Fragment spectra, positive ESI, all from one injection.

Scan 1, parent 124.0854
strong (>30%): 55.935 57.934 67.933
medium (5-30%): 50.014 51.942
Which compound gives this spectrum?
Reads as inorganic or metal-containing ion. It comes off at 69 s.

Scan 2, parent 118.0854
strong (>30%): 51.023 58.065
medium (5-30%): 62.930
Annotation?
The ion is C5H12NO2+. It comes off at 75 s.
Assigned peaks: 51.023 C4H3+ | 58.065 C3H8N+

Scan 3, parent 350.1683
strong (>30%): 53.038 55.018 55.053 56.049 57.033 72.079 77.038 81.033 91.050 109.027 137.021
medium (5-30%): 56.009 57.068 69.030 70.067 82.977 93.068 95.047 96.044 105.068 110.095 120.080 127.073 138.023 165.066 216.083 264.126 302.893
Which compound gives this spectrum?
By mass alone: 72.079 C4H10N+, 57.033 C3H5O+, 56.049 C3H6N+, 55.053 C4H7+, 55.018 C3H3O+. No confident formula. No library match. It comes off at 88 s.

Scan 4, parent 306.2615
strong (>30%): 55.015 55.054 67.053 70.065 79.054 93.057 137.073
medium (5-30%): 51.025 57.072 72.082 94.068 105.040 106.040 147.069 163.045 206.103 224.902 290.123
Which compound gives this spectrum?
Best ion formula, uncertain: C16H36NO4+. This scan alone may not settle the call. It comes off at 88 s.
Assigned peaks: 55.054 C4H7+ | 67.053 C5H7+ | 70.065 C4H8N+ | 79.054 C6H7+

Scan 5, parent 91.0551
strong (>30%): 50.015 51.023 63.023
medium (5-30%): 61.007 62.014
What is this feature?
Neutral losses: C2H4 to 63.023. Tentative formulas, best first: C7H7+ (score 0.60, explains 100%). If C7H7+: fragments: 63.023 C5H3+, 51.023 C4H3+. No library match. It comes off at 90 s.

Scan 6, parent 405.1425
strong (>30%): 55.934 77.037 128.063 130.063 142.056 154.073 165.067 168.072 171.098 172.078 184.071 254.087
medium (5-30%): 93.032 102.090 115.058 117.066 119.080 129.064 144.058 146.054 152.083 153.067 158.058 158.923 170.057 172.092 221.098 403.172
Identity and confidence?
By mass alone: 119.080 C4H11N2O2+. No confident formula. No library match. It comes off at 91 s.

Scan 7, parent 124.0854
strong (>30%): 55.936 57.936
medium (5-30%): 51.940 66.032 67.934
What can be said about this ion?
Reads as inorganic or metal-containing ion. This scan alone may not settle the call. It comes off at 93 s.

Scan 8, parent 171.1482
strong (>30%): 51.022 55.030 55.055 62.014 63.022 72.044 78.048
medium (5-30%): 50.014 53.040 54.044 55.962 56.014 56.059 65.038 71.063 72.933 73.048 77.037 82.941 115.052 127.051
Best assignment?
C9H19N2O+; most likely C9H18N2O as [M+H]+. No structure assigned. This scan alone may not settle the call. It comes off at 94 s.
Assigned peaks: 51.022 C4H3+ | 53.040 C4H5+ | 55.030 C2H3N2+ | 55.055 C4H7+ | 56.014 C2H2NO+ | 63.022 C5H3+ | 65.038 C5H5+ | 72.044 C3H6NO+ | 77.037 C6H5+

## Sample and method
Sample origin: Antarctic bacteria
Mass spectrometer: Agilent QTOF
Preparation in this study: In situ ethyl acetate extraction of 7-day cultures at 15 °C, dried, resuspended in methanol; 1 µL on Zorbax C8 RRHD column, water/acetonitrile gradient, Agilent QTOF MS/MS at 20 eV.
Medium: YES
Title: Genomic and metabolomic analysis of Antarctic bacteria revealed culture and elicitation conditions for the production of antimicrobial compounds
